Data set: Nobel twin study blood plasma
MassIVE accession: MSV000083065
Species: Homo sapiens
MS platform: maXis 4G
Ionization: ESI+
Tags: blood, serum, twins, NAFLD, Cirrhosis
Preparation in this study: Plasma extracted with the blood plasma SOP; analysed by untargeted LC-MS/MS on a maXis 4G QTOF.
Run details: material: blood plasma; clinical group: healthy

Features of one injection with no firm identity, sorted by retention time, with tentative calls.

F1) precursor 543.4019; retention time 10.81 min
strong (>30%): 281.2500 [C18H33O2+] 299.2602 [C18H35O3+] 541.3867 543.4053 [C32H56NaO5+ precursor]
medium (5-30%): 81.0697 [C6H9+] 97.1014 [C7H13+] 109.1019 [C8H13+] 111.1160 121.1003 189.1645 [C14H21+] 207.1757 [C14H23O+] 225.1861 [C14H25O2+] 245.2287 [C18H29+] 263.2404 282.2514 505.4258 523.4361 524.4407
-> Ion formula probably C32H56NaO5+. Another ion of the same compound would help confirm this.

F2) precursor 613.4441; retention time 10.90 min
strong (>30%): 613.4465 [C36H62NaO6+ precursor]
medium (5-30%): 221.1162 [C11H18NaO3+] 279.2335 [C18H31O2+] 299.2588 [C18H35O3+] 599.4645
weak (<5%): 81.0692 141.1299 179.1428 [C12H19O+] 277.2151 [C16H30NaO2+] 280.2336 281.2466 [C16H34NaO2+] 297.2424 335.2206 [C18H32NaO4+] 557.4651 575.4701 577.4780 610.3661 611.4264
-> Ion formula probably C36H62NaO6+.

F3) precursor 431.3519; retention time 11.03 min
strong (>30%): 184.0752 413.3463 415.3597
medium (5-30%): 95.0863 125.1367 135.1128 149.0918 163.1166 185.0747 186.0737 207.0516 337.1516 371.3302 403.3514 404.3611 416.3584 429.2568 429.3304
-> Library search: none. Formula: undetermined. Precursor loses C2H4O2 to 371.3302. Low-mass fragments fit 135.1128 C5H15N2O2+, 95.0863 C7H11+.

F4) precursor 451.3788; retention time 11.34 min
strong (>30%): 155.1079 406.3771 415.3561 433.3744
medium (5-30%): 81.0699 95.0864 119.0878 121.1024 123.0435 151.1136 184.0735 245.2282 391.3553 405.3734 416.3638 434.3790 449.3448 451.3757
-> Ion formula probably C28H51O4+.

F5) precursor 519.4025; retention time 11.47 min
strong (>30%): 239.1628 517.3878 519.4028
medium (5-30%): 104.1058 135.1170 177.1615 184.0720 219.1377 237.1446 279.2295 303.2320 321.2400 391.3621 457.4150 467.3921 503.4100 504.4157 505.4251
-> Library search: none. Formula: undetermined. Low-mass fragments fit 135.1170 C10H15+.

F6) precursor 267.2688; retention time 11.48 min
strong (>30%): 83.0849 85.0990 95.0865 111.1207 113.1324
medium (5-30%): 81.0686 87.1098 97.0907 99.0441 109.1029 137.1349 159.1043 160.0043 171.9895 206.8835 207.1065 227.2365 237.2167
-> Likely formula C18H34O ([M+H]+, ion C18H35O+).

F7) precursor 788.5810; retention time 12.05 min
strong (>30%): 184.0744 [C5H15NO4P+]
medium (5-30%): 125.0005 [C2H6O4P+] 185.0773 766.5731 770.5691 [C43H81NO8P+] 771.5735
weak (<5%): 86.0973 186.0781 619.4897 620.4939 767.5803 768.5969 772.5631 784.5820 785.4463 785.5750 786.4741 788.5726
-> Likely formula C43H82NO9P ([M+H]+, ion C43H83NO9P+). Likely class: Glycerophospholipids.

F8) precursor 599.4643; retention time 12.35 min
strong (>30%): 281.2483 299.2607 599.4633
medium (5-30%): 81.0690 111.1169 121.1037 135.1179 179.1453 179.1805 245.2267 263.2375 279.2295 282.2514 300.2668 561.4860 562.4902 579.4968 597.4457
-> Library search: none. Formula: undetermined. Low-mass fragments fit 135.1179 C10H15+, 111.1169 C8H15+.

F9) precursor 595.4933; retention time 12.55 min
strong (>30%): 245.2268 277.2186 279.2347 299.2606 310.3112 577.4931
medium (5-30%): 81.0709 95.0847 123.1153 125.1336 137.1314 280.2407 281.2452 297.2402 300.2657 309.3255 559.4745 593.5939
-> Ion formula probably C36H67O6+.

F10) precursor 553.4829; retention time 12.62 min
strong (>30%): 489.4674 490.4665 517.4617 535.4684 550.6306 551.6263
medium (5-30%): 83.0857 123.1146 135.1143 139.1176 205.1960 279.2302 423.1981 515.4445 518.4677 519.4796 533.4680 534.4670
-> Ion formula probably C34H65O5+. A better scan would help confirm this.

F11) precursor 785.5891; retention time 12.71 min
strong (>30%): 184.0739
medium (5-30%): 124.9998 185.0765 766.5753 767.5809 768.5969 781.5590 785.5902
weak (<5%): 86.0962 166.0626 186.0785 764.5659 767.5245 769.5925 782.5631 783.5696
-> Likely the lipid PC 36:3 (C44H82NO8P, [M+H]+). What was isolated is the M+1 isotope of that ion.

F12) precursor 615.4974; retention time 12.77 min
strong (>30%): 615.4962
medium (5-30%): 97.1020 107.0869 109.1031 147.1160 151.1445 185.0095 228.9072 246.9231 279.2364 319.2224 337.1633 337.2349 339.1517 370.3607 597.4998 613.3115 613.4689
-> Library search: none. Formula: undetermined. Low-mass fragments fit 107.0869 C8H11+, 97.1020 C7H13+.

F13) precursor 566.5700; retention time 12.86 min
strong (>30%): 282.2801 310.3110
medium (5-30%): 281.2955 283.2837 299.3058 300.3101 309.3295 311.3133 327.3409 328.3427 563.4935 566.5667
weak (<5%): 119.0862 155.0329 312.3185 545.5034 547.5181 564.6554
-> Tentatively N-[2-(hexadecanoylamino)ethyl]octadecanamide, CCCCCCCCCCCCCCCCCC(=O)NCCNC(=O)CCCCCCCCCCCCCCC or a related isomer (C36H72N2O2, [M+H]+). What was isolated is the M+1 isotope of that ion.

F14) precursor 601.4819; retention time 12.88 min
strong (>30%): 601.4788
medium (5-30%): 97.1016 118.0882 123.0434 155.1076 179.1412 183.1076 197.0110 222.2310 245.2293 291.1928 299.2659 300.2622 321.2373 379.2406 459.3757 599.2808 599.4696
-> Ion formula probably C36H66NaO5+. Another ion of the same compound would help confirm this.

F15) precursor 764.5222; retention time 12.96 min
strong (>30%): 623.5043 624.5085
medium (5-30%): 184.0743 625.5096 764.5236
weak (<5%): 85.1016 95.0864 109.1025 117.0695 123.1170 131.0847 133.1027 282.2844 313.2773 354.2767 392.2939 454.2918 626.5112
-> Composition C43H75NO8P+; not identified further.

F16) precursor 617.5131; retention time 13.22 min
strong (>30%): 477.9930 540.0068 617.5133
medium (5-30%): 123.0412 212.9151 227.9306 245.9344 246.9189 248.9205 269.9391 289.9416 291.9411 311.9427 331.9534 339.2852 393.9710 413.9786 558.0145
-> Likely inorganic or metal-containing ion.

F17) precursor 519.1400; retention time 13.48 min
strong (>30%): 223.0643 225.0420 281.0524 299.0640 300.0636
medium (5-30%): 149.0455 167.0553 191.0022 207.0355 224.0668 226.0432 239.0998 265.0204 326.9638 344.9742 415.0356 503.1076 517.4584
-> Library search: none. Formula: undetermined.

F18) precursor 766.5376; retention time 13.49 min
strong (>30%): 184.0757 [C12H10NO+] 625.5222 [C41H69O4+] 626.5239
medium (5-30%): 97.1024 [C7H13+] 108.0859 111.1176 [C8H15+] 133.1064 164.0095 179.0685 308.2988 339.2965 369.3561 621.4808 622.4975 [C37H69NO4P+] 627.5276 694.0051 764.5235 766.5472 [C43H77NO8P+ precursor]
-> Ion formula probably C43H77NO8P+. Likely class: Glycerophospholipids.

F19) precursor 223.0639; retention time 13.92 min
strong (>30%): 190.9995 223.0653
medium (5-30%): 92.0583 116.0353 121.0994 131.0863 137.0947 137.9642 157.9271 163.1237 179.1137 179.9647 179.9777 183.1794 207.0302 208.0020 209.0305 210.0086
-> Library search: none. Formula: undetermined. Low-mass fragments fit 131.0863 C10H11+.

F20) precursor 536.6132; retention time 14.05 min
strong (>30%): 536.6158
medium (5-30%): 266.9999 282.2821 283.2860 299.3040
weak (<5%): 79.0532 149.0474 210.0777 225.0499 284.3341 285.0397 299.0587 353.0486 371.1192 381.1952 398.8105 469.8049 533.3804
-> Ion formula probably C37H78N+.

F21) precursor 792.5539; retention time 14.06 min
strong (>30%): 184.0742 [C5H15NO4P+]
medium (5-30%): 86.0990 185.0736 488.4814 651.5234 789.5077 792.5575 [C45H79NO8P+ precursor]
weak (<5%): 109.1018 120.9686 [C2H2O4P+] 123.0427 131.0875 146.9809 189.1681 203.0615 316.1971 725.5486 [C42H78O7P+] 788.5165 790.5774
-> Likely formula C45H78NO8P ([M+H]+, ion C45H79NO8P+). Likely class: Glycerophospholipids.

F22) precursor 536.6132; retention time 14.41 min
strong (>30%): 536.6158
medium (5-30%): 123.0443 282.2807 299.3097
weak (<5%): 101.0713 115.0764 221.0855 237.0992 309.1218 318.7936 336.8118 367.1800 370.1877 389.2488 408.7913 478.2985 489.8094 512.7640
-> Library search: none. Formula: undetermined. Low-mass fragments fit 115.0764 C6H11O2+, 101.0713 C4H9N2O+.

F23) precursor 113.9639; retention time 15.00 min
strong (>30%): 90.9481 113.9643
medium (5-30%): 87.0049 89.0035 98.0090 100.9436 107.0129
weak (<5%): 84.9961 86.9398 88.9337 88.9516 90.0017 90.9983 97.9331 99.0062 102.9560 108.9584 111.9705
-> Reads as iron adduct ion (FeC2H4NO+).

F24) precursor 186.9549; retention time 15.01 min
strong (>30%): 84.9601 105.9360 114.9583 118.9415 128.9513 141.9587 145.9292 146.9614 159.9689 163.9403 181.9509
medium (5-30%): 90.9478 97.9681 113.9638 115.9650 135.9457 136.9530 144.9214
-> Likely inorganic or metal-containing ion.
